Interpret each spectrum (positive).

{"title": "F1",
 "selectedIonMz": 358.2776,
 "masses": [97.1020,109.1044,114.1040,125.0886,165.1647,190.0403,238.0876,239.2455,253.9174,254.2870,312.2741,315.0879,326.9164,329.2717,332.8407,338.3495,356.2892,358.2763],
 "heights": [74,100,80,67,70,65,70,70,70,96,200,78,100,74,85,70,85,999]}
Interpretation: No confident match or formula. Observed at 10.1 min.

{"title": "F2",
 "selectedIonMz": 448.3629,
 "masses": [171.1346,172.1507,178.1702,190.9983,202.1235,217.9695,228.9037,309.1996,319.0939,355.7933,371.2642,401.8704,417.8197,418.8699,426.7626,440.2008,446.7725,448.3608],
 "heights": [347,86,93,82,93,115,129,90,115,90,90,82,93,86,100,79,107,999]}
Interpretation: Not annotated. Observed at 10.6 min.

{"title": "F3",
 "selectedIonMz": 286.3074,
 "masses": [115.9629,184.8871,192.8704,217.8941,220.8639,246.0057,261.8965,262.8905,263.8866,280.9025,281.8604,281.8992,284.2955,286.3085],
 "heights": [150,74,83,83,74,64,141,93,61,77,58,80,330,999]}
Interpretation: Best ion formula, uncertain: C18H40NO+. A better scan would help confirm this. Observed at 10.7 min.

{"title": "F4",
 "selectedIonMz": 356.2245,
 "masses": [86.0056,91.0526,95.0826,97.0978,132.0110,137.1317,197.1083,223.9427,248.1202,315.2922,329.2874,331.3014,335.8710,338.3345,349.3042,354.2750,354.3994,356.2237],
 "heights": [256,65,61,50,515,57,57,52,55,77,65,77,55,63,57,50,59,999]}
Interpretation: Best ion formula, uncertain: C19H34NO3S+. Observed at 10.8 min.
Peak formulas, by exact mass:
  86.0056: C3H4NS+
  91.0526: C7H7+
  132.0110: C4H6NO2S+
  137.1317: C10H17+
  356.2237: C19H34NO3S+ (precursor)

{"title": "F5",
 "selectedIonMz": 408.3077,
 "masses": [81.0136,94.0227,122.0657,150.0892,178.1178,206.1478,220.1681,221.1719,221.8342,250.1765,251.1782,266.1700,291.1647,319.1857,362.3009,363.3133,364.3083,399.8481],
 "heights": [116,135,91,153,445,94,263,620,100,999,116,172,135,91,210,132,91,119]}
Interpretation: Losses from the precursor: CH2O2 to 362.3009. Tentative formulas, best first: C24H42NO4+, score 0.46. Observed at 10.9 min.

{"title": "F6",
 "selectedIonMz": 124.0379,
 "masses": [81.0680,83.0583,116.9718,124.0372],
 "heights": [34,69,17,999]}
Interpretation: Best ion formula, uncertain: C6H6NO2+. A better scan would help confirm this. Observed at 11.6 min.

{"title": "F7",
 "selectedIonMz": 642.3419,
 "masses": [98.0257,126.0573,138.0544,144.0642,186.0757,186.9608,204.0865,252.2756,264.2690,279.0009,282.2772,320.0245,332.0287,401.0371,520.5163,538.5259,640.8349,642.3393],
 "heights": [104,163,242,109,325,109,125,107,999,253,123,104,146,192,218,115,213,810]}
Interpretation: Fragments with one fitting formula: 144.0642 C6H10NO3+. Observed at 11.7 min.

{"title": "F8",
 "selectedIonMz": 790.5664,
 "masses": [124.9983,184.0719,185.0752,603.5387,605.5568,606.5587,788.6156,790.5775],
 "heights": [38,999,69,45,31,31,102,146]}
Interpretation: Best ion formula, uncertain: C44H82NNaO7P+. Likely class: Glycerophospholipids. Observed at 12.0 min.

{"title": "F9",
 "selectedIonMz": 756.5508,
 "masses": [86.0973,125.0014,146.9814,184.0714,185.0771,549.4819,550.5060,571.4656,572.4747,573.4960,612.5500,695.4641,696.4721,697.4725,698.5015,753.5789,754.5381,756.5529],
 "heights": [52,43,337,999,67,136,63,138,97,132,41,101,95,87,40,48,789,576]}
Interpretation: Likely formula C42H78NO8P ([M+H]+, ion C42H79NO8P+). Likely class: Glycerophospholipids. Observed at 12.1 min.
Peak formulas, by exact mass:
  184.0714: C5H15NO4P+
  549.4819: C35H65O4+
  571.4656: C37H63O4+
  612.5500: C37H74NO5+
  697.4725: C39H70O8P+
  698.5015: C39H73NO7P+
  756.5529: C42H79NO8P+ (precursor)

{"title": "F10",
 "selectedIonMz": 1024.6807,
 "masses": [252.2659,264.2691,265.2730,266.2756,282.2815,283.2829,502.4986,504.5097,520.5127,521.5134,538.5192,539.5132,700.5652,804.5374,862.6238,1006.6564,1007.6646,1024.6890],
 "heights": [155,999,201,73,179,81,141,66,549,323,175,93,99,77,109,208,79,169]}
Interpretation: Ion formula C52H98NO18+; adduct and structure open. Observed at 12.1 min.

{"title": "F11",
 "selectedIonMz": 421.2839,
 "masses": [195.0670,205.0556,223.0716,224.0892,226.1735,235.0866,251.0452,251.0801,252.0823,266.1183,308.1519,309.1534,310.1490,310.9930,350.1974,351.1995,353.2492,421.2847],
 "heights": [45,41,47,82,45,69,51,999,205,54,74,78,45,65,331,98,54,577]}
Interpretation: Likely formula C27H36N2O2 ([M+H]+, ion C27H37N2O2+). A better scan would help confirm this. Observed at 12.5 min.
Possible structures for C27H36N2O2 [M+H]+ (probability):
  1-(2-ethylhexylamino)-4-(pentylamino)anthracene-9,10-dione, CCCCCNc1ccc(NCC(CC)CCCC)c2c1C(=O)c1ccccc1C2=O: 0.31
  CCCCC(CC)CNc1ccc(NCCC(C)C)c2c1C(=O)c1ccccc1C2=O: 0.12
  not listed: 0.57
Peak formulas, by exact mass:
  235.0866: C15H11N2O+
  251.0801: C15H11N2O2+
  421.2847: C27H37N2O2+ (precursor)

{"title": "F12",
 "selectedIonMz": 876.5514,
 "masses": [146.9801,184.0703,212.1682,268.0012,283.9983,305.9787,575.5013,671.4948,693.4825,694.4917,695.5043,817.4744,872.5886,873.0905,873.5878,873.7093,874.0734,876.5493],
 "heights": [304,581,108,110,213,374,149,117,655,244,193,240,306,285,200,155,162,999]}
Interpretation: Best ion formula, uncertain: C50H80NNaO8P+. Observed at 12.6 min.
Peak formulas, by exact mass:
  146.9801: C2H5NaO4P+
  575.5013: C37H67O4+
  817.4744: C47H71NaO8P+
  876.5493: C50H80NNaO8P+ (precursor)

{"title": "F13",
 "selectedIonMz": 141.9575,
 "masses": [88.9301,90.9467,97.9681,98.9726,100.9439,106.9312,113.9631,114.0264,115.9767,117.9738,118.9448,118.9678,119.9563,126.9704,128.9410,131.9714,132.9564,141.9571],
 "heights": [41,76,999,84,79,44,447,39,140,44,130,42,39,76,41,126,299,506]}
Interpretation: Likely inorganic or metal-containing ion. Observed at 13.5 min.

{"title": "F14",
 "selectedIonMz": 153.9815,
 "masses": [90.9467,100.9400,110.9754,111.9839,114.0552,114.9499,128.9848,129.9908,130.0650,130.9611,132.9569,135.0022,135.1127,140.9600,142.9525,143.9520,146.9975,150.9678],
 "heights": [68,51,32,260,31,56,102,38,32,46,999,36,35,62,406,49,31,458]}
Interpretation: Likely inorganic or metal-containing ion. Observed at 15.0 min.

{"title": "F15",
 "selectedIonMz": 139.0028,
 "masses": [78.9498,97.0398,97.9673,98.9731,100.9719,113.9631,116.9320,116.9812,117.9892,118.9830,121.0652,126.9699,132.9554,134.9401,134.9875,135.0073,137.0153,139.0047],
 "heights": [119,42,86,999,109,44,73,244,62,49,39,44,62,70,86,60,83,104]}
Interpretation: Likely inorganic or metal-containing ion. A better scan would help confirm this. Observed at 15.0 min.

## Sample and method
Species: Mus musculus
Acquired on: maXis
Study: CalTech murine model autism study
Tags: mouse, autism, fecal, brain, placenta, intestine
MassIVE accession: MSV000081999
